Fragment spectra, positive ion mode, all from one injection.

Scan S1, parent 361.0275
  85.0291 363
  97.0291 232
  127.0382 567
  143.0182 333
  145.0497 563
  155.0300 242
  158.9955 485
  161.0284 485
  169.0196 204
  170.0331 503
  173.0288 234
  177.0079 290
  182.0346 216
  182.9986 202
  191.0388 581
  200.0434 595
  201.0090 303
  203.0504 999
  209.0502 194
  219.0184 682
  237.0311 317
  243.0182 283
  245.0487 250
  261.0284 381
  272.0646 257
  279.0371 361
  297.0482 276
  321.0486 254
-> Likely metal adduct ion. Observed at 13 s.

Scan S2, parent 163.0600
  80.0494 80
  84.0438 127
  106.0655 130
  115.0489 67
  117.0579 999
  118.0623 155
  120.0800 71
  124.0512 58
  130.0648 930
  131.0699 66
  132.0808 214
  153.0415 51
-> The ion is C6H11O5+. Much of the strong signal is not assigned to this ion. Observed at 19 s.

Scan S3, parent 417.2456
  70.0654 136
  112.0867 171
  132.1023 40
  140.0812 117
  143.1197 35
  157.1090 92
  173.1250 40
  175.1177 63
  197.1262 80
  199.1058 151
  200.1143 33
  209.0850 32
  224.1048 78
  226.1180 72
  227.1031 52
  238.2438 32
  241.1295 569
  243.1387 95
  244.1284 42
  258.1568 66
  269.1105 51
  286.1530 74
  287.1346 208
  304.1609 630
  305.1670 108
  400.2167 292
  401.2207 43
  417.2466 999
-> Tentatively Arg-Glu-Ile, CCC(C)C(NC(=O)C(CCC(=O)O)NC(=O)C(N)CCCN=C(N)N)C(=O)O or a related isomer (C17H32N6O6, [M+H]+). Class: Polypeptides. Observed at 31 s.
Annotated peaks: 70.0654 = C4H8N+; 112.0867 = C5H10N3+; 132.1023 = C6H14NO2+; 157.1090 = C6H13N4O+; 199.1058 = C7H13N5O2+•; 200.1143 = C7H14N5O2+; 241.1295 = C10H17N4O3+; 258.1568 = C10H20N5O3+; 287.1346 = C11H19N4O5+; 304.1609 = C11H22N5O5+; 417.2466 = C17H33N6O6+ (precursor)
Chance of each structure for C17H32N6O6 [M+H]+: Arg-Glu-Ile, CCC(C)C(NC(=O)C(CCC(=O)O)NC(=O)C(N)CCCN=C(N)N)C(=O)O, p=0.16; Arg-Glu-Leu, CC(C)CC(NC(=O)C(CCC(=O)O)NC(=O)C(N)CCCN=C(N)N)C(=O)O, p=0.10; none of these, p=0.74

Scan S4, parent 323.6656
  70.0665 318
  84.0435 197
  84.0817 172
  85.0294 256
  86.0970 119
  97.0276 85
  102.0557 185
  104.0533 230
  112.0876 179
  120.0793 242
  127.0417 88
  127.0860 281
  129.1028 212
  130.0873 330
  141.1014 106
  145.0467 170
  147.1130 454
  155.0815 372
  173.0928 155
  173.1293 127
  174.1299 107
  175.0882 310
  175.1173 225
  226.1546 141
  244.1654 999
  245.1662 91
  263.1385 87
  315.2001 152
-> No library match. No confident formula. Fragments with one fitting formula: 102.0557 C4H8NO2+, 86.0970 C5H12N+, 85.0294 C4H5O2+, 84.0817 C5H10N+. Observed at 32 s.

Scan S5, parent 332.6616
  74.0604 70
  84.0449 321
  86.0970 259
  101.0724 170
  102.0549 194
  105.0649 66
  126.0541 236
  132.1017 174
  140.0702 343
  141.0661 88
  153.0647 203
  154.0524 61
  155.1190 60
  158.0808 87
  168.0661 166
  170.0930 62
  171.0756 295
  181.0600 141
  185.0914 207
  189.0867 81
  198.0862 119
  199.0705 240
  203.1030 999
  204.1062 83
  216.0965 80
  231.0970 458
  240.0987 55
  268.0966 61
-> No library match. No confident formula. Fragments with one fitting formula: 102.0549 C4H8NO2+, 86.0970 C5H12N+, 84.0449 C4H6NO+, 74.0604 C3H8NO+. Observed at 73 s.

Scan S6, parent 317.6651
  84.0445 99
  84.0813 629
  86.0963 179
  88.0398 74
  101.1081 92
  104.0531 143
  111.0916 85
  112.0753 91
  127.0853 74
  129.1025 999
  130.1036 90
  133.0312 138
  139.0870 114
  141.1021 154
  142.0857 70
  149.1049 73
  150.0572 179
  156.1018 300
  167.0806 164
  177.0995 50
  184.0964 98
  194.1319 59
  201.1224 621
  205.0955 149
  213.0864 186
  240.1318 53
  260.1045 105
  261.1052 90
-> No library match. No confident formula. Fragments with one fitting formula: 111.0916 C6H11N2+, 101.1081 C5H13N2+, 88.0398 C3H6NO2+, 86.0963 C5H12N+, 84.0813 C5H10N+, 84.0445 C4H6NO+. Observed at 86 s.

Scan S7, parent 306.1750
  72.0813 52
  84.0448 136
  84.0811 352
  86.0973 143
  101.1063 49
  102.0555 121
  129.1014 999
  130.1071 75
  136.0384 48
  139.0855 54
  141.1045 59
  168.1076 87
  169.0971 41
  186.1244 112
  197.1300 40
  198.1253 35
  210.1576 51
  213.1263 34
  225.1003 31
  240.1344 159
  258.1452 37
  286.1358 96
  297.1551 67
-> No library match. No confident formula. Fragments with one fitting formula: 102.0555 C4H8NO2+, 86.0973 C5H12N+, 84.0811 C5H10N+, 84.0448 C4H6NO+, 72.0813 C4H10N+. Observed at 91 s.

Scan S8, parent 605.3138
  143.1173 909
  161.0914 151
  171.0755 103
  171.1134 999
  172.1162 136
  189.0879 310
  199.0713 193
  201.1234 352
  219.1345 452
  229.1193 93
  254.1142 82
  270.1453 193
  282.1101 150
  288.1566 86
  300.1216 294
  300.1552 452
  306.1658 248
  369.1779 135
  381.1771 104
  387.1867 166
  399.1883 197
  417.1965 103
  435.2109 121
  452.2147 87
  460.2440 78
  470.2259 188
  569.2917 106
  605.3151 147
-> C25H45N6O11+; most likely C25H44N6O11 as [M+H]+. No structure assigned. Observed at 98 s.
Annotated peaks: 171.0755 = C5H9N5O2+•; 171.1134 = C8H15N2O2+; 199.0713 = C8H11N2O4+; 201.1234 = C9H17N2O3+; 254.1142 = C11H16N3O4+; 270.1453 = C12H20N3O4+; 282.1101 = C12H16N3O5+; 288.1566 = C12H22N3O5+; 300.1552 = C13H22N3O5+; 306.1658 = C12H24N3O6+; 452.2147 = C19H34NO11+; 470.2259 = C20H32N5O8+; 569.2917 = C25H41N6O9+ (2 H2O lost); 605.3151 = C25H45N6O11+ (precursor)

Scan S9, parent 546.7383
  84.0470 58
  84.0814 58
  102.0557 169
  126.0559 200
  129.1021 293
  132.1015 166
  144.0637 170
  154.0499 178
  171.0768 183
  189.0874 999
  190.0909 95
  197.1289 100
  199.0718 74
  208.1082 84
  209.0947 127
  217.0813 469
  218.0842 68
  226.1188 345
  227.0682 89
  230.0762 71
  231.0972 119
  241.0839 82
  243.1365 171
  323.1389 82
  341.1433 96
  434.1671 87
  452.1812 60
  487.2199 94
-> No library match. No confident formula. Fragments with one fitting formula: 126.0559 C6H8NO2+, 102.0557 C4H8NO2+, 84.0814 C5H10N+. Observed at 101 s.

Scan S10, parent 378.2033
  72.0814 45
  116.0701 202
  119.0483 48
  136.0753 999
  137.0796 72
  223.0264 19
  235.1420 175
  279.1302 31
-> [M+H]+ of C19H27N3O5; probably Tyr-Val-Pro, CC(C)C(NC(=O)C(N)Cc1ccc(O)cc1)C(=O)N1CCCC1C(=O)O or a near isomer. Class: Carboxylic acids and derivatives. Observed at 104 s.
Annotated peaks: 72.0814 = C4H10N+; 116.0701 = C5H10NO2+; 136.0753 = C8H10NO+
Chance of each structure for C19H27N3O5 [M+H]+: Tyr-Val-Pro, CC(C)C(NC(=O)C(N)Cc1ccc(O)cc1)C(=O)N1CCCC1C(=O)O, p=0.79; none of these, p=0.21

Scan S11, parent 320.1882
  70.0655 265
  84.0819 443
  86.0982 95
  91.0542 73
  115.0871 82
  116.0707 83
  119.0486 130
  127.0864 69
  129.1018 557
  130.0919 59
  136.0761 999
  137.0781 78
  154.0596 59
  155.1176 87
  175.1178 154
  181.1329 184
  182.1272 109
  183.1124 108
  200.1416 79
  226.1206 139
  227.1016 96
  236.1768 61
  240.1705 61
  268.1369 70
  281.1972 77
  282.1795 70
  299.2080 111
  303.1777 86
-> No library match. No confident formula. Fragments with one fitting formula: 116.0707 C5H10NO2+, 115.0871 C5H11N2O+, 91.0542 C7H7+, 84.0819 C5H10N+, 70.0655 C4H8N+. Observed at 132 s.

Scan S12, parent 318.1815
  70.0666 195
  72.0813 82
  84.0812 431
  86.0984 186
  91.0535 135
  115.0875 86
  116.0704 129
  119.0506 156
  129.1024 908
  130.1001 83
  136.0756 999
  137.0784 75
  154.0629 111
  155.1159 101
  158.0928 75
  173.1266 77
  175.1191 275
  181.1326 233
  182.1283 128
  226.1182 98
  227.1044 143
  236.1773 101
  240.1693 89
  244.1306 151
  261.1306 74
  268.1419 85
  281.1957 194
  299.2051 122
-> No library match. Ranked ion formulas (unconfirmed): C17H24N3O3+ (55% of fragment height). Fragments with one fitting formula: 116.0704 C5H10NO2+, 115.0875 C5H11N2O+, 84.0812 C5H10N+, 72.0813 C4H10N+. Observed at 133 s.

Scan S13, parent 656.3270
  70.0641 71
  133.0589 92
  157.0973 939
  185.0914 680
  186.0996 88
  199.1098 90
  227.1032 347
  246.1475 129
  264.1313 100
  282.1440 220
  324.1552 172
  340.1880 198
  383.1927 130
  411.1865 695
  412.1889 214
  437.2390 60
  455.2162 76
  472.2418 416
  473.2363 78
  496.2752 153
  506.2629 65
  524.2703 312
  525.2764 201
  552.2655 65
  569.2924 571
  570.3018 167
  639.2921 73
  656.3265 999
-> Tentatively CCC(C)C(NC(=O)C(CCC(=O)O)NC(=O)C1CCCN1C(=O)C1CCCN1C(=O)C(N)CO)C(=O)NC(CC(N)=O)C(=O)O or a related isomer (C28H45N7O11, [M+H]+). Class: Polypeptides. Observed at 141 s.
Annotated peaks: 157.0973 = C7H13N2O2+; 186.0996 = C6H12N5O2+; 246.1475 = C11H16N7+; 264.1313 = C8H18N5O5+; 324.1552 = C15H22N3O5+; 472.2418 = C20H34N5O8+; 525.2764 = C21H41N4O11+; 569.2924 = C25H41N6O9+ (C3H5NO2 lost); 656.3265 = C28H46N7O11+ (precursor)
Chance of each structure for C28H45N7O11 [M+H]+: CCC(C)C(NC(=O)C(CCC(=O)O)NC(=O)C1CCCN1C(=O)C1CCCN1C(=O)C(N)CO)C(=O)NC(CC(N)=O)C(=O)O, p=0.28; none of these, p=0.72

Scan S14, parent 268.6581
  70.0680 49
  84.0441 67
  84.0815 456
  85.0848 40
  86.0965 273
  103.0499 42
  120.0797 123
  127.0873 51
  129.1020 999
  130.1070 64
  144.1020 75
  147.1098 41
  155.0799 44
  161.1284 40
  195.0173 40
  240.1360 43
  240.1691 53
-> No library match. No confident formula. Observed at 143 s.

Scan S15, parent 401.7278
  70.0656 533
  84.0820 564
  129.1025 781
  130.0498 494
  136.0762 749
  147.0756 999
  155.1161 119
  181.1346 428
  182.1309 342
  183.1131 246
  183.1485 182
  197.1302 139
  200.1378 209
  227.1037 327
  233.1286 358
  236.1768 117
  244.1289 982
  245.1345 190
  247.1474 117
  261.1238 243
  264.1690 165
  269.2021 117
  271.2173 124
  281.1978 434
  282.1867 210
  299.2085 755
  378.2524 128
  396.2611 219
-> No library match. No confident formula. Fragments with one fitting formula: 130.0498 C5H8NO3+, 84.0820 C5H10N+, 70.0656 C4H8N+. Observed at 150 s.

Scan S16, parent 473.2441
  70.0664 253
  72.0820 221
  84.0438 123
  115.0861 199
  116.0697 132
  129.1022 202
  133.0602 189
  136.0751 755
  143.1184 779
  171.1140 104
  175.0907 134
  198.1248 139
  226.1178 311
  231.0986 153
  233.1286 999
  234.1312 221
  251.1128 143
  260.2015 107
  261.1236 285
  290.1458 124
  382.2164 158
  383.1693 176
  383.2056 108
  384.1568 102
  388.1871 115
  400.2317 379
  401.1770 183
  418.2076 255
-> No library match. No confident formula. Fragments with one fitting formula: 115.0861 C5H11N2O+, 84.0438 C4H6NO+. Observed at 152 s.

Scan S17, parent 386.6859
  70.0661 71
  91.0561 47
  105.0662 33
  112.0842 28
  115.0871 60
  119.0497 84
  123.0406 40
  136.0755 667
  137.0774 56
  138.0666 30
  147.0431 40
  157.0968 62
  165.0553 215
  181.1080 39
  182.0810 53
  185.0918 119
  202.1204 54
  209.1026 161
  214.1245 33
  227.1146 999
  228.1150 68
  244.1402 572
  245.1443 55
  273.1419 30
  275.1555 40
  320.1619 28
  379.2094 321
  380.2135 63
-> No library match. No confident formula. Fragments with one fitting formula: 115.0871 C5H11N2O+, 70.0661 C4H8N+. Observed at 153 s.

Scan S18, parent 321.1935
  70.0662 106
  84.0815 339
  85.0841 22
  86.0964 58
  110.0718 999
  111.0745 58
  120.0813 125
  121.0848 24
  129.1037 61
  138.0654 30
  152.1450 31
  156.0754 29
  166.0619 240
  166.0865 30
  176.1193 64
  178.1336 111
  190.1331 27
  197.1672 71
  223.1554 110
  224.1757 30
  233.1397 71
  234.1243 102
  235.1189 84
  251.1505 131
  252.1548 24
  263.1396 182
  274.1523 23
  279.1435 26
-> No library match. Ranked ion formulas (unconfirmed): C16H25N4O3+ (84% of fragment height). Fragments with one fitting formula: 120.0813 C8H10N+, 86.0964 C5H12N+, 84.0815 C5H10N+, 70.0662 C4H8N+. Observed at 162 s.

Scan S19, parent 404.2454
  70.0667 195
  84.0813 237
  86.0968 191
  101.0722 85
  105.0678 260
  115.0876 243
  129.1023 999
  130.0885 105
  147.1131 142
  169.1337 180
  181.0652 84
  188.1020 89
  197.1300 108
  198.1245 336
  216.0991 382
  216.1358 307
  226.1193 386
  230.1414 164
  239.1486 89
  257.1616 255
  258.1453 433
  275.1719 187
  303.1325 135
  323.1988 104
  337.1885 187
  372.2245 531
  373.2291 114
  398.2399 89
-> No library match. No confident formula. Fragments with one fitting formula: 147.1131 C6H15N2O2+, 115.0876 C5H11N2O+, 86.0968 C5H12N+, 84.0813 C5H10N+. Observed at 163 s.

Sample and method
Species: Mus musculus
Mass spectrometer: impact
Method: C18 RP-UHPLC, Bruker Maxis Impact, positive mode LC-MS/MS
